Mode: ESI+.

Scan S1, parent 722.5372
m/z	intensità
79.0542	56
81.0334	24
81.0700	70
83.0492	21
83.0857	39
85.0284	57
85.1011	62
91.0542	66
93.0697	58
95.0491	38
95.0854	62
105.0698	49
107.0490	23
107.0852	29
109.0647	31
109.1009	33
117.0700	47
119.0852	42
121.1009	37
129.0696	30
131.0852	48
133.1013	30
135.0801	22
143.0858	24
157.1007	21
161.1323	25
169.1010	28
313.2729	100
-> Low-mass fragments fit 169.1010 C13H13+, 161.1323 C12H17+, 157.1007 C12H13+, 143.0858 C11H11+, 133.1013 C10H13+, 131.0852 C10H11+, 129.0696 C10H9+, 121.1009 C9H13+, 119.0852 C9H11+, 117.0700 C9H9+, 109.1009 C8H13+, 107.0852 C8H11+, 105.0698 C8H9+, 95.0854 C7H11+, 93.0697 C7H9+, 91.0542 C7H7+, 85.1011 C6H13+, 85.0284 C4H5O2+, 83.0857 C6H11+, 81.0700 C6H9+, 79.0542 C6H7+. Tentative formulas, best first: C45H72NO6+ (score 0.11, explains 100%). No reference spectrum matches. Retention time: 601 s.

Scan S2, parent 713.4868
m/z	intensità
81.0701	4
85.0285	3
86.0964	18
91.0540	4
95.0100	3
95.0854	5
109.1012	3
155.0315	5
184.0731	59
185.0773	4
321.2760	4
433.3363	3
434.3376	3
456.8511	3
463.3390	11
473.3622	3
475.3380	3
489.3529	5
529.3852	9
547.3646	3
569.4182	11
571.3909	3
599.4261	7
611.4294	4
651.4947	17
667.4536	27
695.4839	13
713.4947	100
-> Low-mass fragments fit 109.1012 C8H13+, 95.0854 C7H11+, 91.0540 C7H7+, 86.0964 C5H12N+, 85.0285 C4H5O2+, 81.0701 C6H9+. No confident formula. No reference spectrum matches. Retention time: 602 s.

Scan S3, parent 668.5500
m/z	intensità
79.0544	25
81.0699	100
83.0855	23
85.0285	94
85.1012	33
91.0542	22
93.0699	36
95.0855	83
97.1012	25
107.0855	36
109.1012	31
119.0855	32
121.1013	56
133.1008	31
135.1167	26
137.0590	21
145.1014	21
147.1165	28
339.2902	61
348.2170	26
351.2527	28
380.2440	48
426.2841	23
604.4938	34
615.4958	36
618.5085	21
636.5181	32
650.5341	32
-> Low-mass fragments fit 147.1165 C11H15+, 145.1014 C11H13+, 135.1167 C10H15+, 133.1008 C10H13+, 121.1013 C9H13+, 119.0855 C9H11+, 109.1012 C8H13+, 107.0855 C8H11+, 97.1012 C7H13+, 95.0855 C7H11+, 93.0699 C7H9+, 91.0542 C7H7+, 85.1012 C6H13+, 85.0285 C4H5O2+, 83.0855 C6H11+, 81.0699 C6H9+, 79.0544 C6H7+. No confident formula. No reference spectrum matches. Retention time: 602 s.

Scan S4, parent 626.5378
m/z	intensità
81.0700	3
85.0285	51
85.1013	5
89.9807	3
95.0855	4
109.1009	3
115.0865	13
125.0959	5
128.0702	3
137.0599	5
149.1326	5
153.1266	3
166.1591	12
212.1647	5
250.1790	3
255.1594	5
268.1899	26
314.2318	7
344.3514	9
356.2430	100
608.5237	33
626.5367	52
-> Tentative formulas, best first: C37H72NO6+ (score 0.85, explains 92%). If right, neutral C37H71NO6, [M+H]+. If C37H72NO6+: assigned ions: 608.5237 C37H70NO5+, 356.2430 C19H34NO5+, 344.3514 C21H46NO2+, 314.2318 C17H32NO4+, 268.1899 C15H26NO3+, 255.1594 C14H23O4+, 212.1647 C12H22NO2+, 166.1591 C11H20N+, 149.1326 C11H17+, 137.0599 C8H9O2+, 125.0959 C8H13O+, 95.0855 C7H11+, 85.1013 C6H13+, 85.0285 C4H5O2+. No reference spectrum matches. Retention time: 604 s.

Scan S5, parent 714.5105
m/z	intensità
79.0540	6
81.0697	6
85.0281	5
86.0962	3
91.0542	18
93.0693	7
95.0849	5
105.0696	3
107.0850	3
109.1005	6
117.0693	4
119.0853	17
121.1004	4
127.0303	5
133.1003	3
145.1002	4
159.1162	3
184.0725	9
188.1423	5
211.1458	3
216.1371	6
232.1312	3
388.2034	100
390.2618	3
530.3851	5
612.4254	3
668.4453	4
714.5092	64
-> Low-mass fragments fit 119.0853 C9H11+, 109.1005 C8H13+, 95.0849 C7H11+, 93.0693 C7H9+, 91.0542 C7H7+, 85.0281 C4H5O2+, 81.0697 C6H9+, 79.0540 C6H7+. No confident formula. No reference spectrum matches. Retention time: 606 s.

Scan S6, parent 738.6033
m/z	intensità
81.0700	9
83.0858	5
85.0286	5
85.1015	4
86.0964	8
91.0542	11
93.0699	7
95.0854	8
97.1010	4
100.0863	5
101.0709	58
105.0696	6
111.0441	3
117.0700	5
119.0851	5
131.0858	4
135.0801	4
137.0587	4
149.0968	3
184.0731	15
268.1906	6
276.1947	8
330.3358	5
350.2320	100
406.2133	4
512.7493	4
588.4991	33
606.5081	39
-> Low-mass fragments fit 117.0700 C9H9+, 105.0696 C8H9+, 101.0709 C4H9N2O+, 95.0854 C7H11+, 93.0699 C7H9+, 91.0542 C7H7+, 86.0964 C5H12N+, 83.0858 C6H11+, 81.0700 C6H9+. No confident formula. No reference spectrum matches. Retention time: 610 s.

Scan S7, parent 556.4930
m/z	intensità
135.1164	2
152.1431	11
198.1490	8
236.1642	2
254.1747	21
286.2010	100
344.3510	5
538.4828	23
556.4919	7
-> Tentatively the lipid Cer 33:1;O4 (C33H65NO5, [M+H]+). Retention time: 613 s.
Fragment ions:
- m/z 152.1431 C10H18N+
- m/z 198.1490 C11H20NO2+
- m/z 254.1747 C14H24NO3+
- m/z 286.2010 C15H28NO4+
- m/z 344.3510 C21H46NO2+
- m/z 538.4828 C33H64NO4+
- m/z 556.4919 C33H66NO5+ precursor

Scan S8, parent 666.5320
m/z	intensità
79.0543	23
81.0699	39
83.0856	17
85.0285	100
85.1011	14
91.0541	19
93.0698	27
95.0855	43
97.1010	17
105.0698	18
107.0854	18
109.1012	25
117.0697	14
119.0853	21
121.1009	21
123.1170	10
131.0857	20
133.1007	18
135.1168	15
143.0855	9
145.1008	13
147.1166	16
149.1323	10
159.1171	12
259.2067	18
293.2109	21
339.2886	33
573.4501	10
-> Low-mass fragments fit 159.1171 C12H15+, 149.1323 C11H17+, 147.1166 C11H15+, 145.1008 C11H13+, 143.0855 C11H11+, 135.1168 C10H15+, 133.1007 C10H13+, 131.0857 C10H11+, 123.1170 C9H15+, 121.1009 C9H13+, 119.0853 C9H11+, 117.0697 C9H9+, 109.1012 C8H13+, 107.0854 C8H11+, 105.0698 C8H9+, 97.1010 C7H13+, 95.0855 C7H11+, 93.0698 C7H9+, 91.0541 C7H7+, 85.1011 C6H13+, 85.0285 C4H5O2+, 83.0856 C6H11+, 81.0699 C6H9+, 79.0543 C6H7+. Tentative formulas, best first: C39H72NO7+ (score 0.39, explains 100%). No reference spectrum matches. Retention time: 615 s.

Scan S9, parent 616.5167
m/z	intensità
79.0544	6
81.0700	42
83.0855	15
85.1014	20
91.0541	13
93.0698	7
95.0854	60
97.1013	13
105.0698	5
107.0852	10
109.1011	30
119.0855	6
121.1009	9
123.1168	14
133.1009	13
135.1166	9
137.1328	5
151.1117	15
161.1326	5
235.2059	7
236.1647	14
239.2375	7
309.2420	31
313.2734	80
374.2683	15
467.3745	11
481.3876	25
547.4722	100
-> Low-mass fragments fit 161.1326 C12H17+, 137.1328 C10H17+, 135.1166 C10H15+, 133.1009 C10H13+, 123.1168 C9H15+, 121.1009 C9H13+, 119.0855 C9H11+, 109.1011 C8H13+, 107.0852 C8H11+, 105.0698 C8H9+, 97.1013 C7H13+, 95.0854 C7H11+, 93.0698 C7H9+, 91.0541 C7H7+, 85.1014 C6H13+, 83.0855 C6H11+, 81.0700 C6H9+, 79.0544 C6H7+. Tentative formulas, best first: C35H70NO7+ (score 0.44, explains 91%). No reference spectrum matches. Retention time: 617 s.

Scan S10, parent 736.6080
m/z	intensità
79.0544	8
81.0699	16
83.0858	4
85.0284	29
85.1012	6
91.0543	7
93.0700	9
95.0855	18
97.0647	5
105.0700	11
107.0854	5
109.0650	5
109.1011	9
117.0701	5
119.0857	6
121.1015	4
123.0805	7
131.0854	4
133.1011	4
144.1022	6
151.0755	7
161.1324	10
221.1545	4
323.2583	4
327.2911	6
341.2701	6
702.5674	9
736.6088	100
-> Tentative formulas, best first: C44H82NO7+ (score 0.62, explains 100%). If right, neutral C44H81NO7, [M+H]+. If C44H82NO7+: fragments: 702.5674 C43H76NO6+, 341.2701 C20H37O4+, 323.2583 C20H35O3+, 221.1545 C14H21O2+, 161.1324 C12H17+, 151.0755 C9H11O2+, 144.1022 C7H14NO2+, 133.1011 C10H13+, 131.0854 C10H11+, 123.0805 C8H11O+, 121.1015 C9H13+, 119.0857 C9H11+, 117.0701 C9H9+, 109.1011 C8H13+, 109.0650 C7H9O+, 107.0854 C8H11+, 105.0700 C8H9+, 97.0647 C6H9O+, 95.0855 C7H11+, 93.0700 C7H9+, 91.0543 C7H7+, 85.1012 C6H13+, 85.0284 C4H5O2+, 83.0858 C6H11+, 81.0699 C6H9+, 79.0544 C6H7+. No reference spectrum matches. Retention time: 617 s.

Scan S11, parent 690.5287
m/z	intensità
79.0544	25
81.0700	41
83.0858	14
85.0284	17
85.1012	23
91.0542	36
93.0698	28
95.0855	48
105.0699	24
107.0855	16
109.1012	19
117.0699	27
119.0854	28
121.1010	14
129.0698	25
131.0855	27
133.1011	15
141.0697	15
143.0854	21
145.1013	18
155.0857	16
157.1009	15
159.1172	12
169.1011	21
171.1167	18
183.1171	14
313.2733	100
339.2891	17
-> Low-mass fragments fit 171.1167 C13H15+, 169.1011 C13H13+, 159.1172 C12H15+, 157.1009 C12H13+, 155.0857 C12H11+, 145.1013 C11H13+, 143.0854 C11H11+, 141.0697 C11H9+, 133.1011 C10H13+, 131.0855 C10H11+, 129.0698 C10H9+, 121.1010 C9H13+, 119.0854 C9H11+, 117.0699 C9H9+, 109.1012 C8H13+, 107.0855 C8H11+, 105.0699 C8H9+, 95.0855 C7H11+, 93.0698 C7H9+, 91.0542 C7H7+, 85.1012 C6H13+, 85.0284 C4H5O2+, 83.0858 C6H11+, 81.0700 C6H9+, 79.0544 C6H7+. Tentative formulas, best first: C41H72NO7+ (score 0.39, explains 100%). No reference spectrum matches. Retention time: 617 s.

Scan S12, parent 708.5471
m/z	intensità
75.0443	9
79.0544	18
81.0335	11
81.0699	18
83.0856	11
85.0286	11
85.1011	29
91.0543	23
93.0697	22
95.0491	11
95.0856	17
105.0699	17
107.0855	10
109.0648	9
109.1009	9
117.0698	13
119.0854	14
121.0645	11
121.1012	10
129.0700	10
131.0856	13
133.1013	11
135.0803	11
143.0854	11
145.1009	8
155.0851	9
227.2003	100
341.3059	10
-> Low-mass fragments fit 155.0851 C12H11+, 145.1009 C11H13+, 143.0854 C11H11+, 133.1013 C10H13+, 131.0856 C10H11+, 129.0700 C10H9+, 121.1012 C9H13+, 119.0854 C9H11+, 117.0698 C9H9+, 109.1009 C8H13+, 107.0855 C8H11+, 105.0699 C8H9+, 95.0856 C7H11+, 93.0697 C7H9+, 91.0543 C7H7+, 85.1011 C6H13+, 85.0286 C4H5O2+, 83.0856 C6H11+, 81.0699 C6H9+, 79.0544 C6H7+, 75.0443 C3H7O2+. No confident formula. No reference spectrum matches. Retention time: 618 s.

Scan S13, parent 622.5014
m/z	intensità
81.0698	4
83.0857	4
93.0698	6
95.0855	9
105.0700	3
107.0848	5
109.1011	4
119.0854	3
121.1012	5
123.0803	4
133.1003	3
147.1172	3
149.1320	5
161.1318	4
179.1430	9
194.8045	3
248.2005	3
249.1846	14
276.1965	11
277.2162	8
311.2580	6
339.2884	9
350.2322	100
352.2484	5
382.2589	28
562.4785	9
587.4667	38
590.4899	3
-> Tentative composition C37H68NO6+. Retention time: 618 s.
Fragment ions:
- m/z 81.0698 C6H9+
- m/z 93.0698 C7H9+
- m/z 95.0855 C7H11+
- m/z 107.0848 C8H11+
- m/z 109.1011 C8H13+
- m/z 121.1012 C9H13+
- m/z 149.1320 C11H17+
- m/z 161.1318 C12H17+
- m/z 179.1430 C12H19O+
- m/z 249.1846 C16H25O2+
- m/z 276.1965 C17H26NO2+
- m/z 277.2162 C18H29O2+
- m/z 311.2580 C19H35O3+
- m/z 339.2884 C21H39O3+
- m/z 350.2322 C20H32NO4+
- m/z 352.2484 C20H34NO4+
- m/z 382.2589 C21H36NO5+
- m/z 587.4667 C37H63O5+

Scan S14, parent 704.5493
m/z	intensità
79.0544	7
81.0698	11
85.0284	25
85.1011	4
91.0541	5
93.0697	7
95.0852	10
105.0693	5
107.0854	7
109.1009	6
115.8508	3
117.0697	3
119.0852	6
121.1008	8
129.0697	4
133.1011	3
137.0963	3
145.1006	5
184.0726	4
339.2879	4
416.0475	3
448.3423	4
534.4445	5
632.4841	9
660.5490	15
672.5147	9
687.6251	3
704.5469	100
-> Low-mass fragments fit 145.1006 C11H13+, 137.0963 C9H13O+, 133.1011 C10H13+, 129.0697 C10H9+, 121.1008 C9H13+, 119.0852 C9H11+, 117.0697 C9H9+, 109.1009 C8H13+, 107.0854 C8H11+, 105.0693 C8H9+, 95.0852 C7H11+, 93.0697 C7H9+, 91.0541 C7H7+, 85.1011 C6H13+, 85.0284 C4H5O2+, 81.0698 C6H9+, 79.0544 C6H7+. No confident formula. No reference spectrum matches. Retention time: 620 s.

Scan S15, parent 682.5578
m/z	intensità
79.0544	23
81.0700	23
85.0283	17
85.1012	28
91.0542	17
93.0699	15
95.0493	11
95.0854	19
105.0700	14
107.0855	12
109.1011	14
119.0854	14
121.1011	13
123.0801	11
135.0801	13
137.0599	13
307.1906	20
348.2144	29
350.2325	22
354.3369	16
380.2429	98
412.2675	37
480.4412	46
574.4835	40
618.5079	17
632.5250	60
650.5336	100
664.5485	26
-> Losses from the precursor: H2O to 664.5485, CH4O to 650.5336. Tentative formulas, best first: C40H76NO7+ (score 0.66, explains 91%). If right, neutral C40H75NO7, [M+H]+. If C40H76NO7+: main product ions: 664.5485 C40H74NO6+, 650.5336 C39H72NO6+, 632.5250 C39H70NO5+, 618.5079 C38H68NO5+, 480.4412 C30H58NO3+, 412.2675 C22H38NO6+, 354.3369 C22H44NO2+, 350.2325 C20H32NO4+, 307.1906 C18H27O4+, 137.0599 C8H9O2+, 135.0801 C9H11O+, 123.0801 C8H11O+, 121.1011 C9H13+, 119.0854 C9H11+, 109.1011 C8H13+, 107.0855 C8H11+, 105.0700 C8H9+, 95.0854 C7H11+, 95.0493 C6H7O+, 93.0699 C7H9+, 91.0542 C7H7+, 85.1012 C6H13+, 85.0283 C4H5O2+, 81.0700 C6H9+, 79.0544 C6H7+. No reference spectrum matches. Retention time: 620 s.

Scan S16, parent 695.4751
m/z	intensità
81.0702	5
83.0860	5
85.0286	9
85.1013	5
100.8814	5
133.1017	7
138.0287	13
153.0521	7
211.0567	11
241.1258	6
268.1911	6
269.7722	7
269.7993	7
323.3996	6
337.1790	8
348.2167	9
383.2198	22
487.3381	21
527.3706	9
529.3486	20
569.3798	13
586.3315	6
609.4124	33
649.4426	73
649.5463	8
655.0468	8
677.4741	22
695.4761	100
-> Low-mass fragments fit 138.0287 C5H4N3O2+, 133.1017 C10H13+, 85.1013 C6H13+, 85.0286 C4H5O2+, 83.0860 C6H11+, 81.0702 C6H9+. No confident formula. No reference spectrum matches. Retention time: 620 s.

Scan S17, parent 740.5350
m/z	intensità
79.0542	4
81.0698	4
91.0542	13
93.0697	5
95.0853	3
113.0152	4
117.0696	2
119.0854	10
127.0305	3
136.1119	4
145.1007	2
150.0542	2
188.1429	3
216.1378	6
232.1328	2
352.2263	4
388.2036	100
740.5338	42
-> Low-mass fragments fit 119.0854 C9H11+, 91.0542 C7H7+. No confident formula. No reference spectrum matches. Retention time: 622 s.

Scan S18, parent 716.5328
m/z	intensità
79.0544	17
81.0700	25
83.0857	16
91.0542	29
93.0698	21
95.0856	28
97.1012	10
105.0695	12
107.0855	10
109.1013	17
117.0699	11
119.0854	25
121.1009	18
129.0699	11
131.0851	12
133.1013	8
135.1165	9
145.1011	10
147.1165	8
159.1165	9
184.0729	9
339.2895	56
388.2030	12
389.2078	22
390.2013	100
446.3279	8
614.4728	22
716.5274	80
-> Low-mass fragments fit 159.1165 C12H15+, 147.1165 C11H15+, 145.1011 C11H13+, 135.1165 C10H15+, 133.1013 C10H13+, 131.0851 C10H11+, 129.0699 C10H9+, 121.1009 C9H13+, 119.0854 C9H11+, 117.0699 C9H9+, 109.1013 C8H13+, 107.0855 C8H11+, 105.0695 C8H9+, 97.1012 C7H13+, 95.0856 C7H11+, 93.0698 C7H9+, 91.0542 C7H7+, 83.0857 C6H11+, 81.0700 C6H9+, 79.0544 C6H7+. Tentative formulas, best first: C39H74NO10+ (score 0.23, explains 95%). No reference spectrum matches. Retention time: 624 s.

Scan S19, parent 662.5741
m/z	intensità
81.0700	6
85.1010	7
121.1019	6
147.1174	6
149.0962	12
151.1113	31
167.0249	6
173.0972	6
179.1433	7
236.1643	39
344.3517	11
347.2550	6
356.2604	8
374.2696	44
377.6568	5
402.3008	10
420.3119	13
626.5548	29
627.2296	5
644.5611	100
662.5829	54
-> Losses from the precursor: H2O to 644.5611, 2 H2O to 626.5548. Low-mass fragments fit 147.1174 C11H15+, 121.1019 C9H13+, 85.1010 C6H13+, 81.0700 C6H9+. No confident formula. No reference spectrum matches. Retention time: 628 s.

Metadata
Sample origin: Tunicata
MS platform: 6545 Q-TOF LC/MS
Preparation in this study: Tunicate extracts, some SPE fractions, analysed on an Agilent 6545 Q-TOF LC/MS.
Material: tunicate
Method: Agilent 6545 Q-TOF LC/MS
Project: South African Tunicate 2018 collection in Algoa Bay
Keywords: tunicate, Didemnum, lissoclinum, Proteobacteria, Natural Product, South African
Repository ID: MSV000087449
